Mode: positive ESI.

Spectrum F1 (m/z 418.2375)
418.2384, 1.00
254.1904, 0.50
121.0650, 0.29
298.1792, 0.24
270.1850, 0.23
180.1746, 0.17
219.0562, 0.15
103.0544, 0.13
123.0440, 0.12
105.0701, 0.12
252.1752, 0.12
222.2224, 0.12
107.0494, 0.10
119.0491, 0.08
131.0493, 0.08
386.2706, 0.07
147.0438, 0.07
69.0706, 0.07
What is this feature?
Tentative composition C27H32NO3+. This ion alone may not settle the call. tR 3.7 min.

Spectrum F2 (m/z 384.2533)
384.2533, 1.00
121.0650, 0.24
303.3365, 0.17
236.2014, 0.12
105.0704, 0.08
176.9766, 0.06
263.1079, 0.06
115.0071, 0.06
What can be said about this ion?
Fragments: 236.2014 C15H26NO+, 121.0650 C8H9O+, 105.0704 C8H9+. Tentative composition C24H34NO3+. tR 3.7 min.
Possible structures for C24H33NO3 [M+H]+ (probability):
  COc1ccc(CNCC(CO)C2(c3ccccc3)CCOC(C)(C)C2)cc1 (16%)
  none of these (84%)

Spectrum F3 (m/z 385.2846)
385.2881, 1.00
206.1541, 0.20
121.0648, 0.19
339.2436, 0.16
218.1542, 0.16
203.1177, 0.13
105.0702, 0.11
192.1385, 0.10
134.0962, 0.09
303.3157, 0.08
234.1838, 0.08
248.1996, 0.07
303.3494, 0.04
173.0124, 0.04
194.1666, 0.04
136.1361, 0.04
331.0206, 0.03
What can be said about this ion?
Assigned ions: 339.2436 C22H31N2O+, 218.1542 C14H20NO+, 206.1541 C13H20NO+, 121.0648 C8H9O+. Tentative composition C24H37N2O2+. tR 3.7 min.

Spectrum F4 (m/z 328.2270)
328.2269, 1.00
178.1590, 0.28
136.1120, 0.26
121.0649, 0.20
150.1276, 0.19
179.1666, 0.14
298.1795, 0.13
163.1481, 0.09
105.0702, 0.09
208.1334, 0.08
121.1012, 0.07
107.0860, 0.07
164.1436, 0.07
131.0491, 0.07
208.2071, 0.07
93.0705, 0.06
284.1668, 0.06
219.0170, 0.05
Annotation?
Assigned ions: 178.1590 C12H20N+, 163.1481 C12H19+, 150.1276 C10H16N+, 136.1120 C9H14N+, 121.0649 C8H9O+, 105.0702 C8H9+. C21H30NO2+; most likely C21H29NO2 as [M+H]+. No structure assigned. Class: Carboxylic acids and derivatives. tR 3.7 min.

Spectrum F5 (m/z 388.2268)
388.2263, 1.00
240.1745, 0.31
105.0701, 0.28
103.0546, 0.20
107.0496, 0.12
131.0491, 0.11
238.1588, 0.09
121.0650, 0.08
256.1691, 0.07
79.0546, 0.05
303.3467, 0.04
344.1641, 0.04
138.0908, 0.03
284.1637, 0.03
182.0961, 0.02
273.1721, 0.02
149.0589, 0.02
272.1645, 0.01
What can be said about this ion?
Fragments: 240.1745 C17H22N+, 238.1588 C17H20N+, 131.0491 C9H7O+, 107.0496 C7H7O+, 105.0701 C8H9+, 103.0546 C8H7+. Tentative composition C26H30NO2+. tR 3.7 min.

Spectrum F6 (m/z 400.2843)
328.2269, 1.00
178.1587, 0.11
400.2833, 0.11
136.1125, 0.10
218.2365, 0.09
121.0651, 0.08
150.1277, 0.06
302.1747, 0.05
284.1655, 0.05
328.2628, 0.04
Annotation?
Main product ions: 178.1587 C12H20N+, 150.1277 C10H16N+, 136.1125 C9H14N+, 121.0651 C8H9O+. Composition C25H38NO3+; not identified further. tR 3.8 min.

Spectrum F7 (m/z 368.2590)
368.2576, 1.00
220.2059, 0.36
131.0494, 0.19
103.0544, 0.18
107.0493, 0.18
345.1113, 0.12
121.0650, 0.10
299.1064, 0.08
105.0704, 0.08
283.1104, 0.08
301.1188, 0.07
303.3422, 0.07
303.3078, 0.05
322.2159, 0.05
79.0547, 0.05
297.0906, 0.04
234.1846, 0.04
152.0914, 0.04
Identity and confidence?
Fragments: 220.2059 C15H26N+, 131.0494 C9H7O+, 103.0544 C8H7+. C24H34NO2+; most likely C24H33NO2 as [M+H]+. No structure assigned. tR 3.8 min.

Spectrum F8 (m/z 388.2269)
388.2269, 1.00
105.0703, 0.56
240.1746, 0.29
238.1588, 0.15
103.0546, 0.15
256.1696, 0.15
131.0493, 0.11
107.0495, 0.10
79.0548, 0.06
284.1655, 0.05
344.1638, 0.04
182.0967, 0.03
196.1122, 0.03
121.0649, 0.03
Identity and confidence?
Fragment formulas: 240.1746 C17H22N+, 105.0703 C8H9+. Tentative composition C26H30NO2+. tR 3.8 min.

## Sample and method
Organism: Staphylococcus
Instrument: Q Exactive HF
Preparation in this study: Butanol extraction of culture supernatant; LC-MS/MS on Q Exactive HF.
Medium: BHI
Project: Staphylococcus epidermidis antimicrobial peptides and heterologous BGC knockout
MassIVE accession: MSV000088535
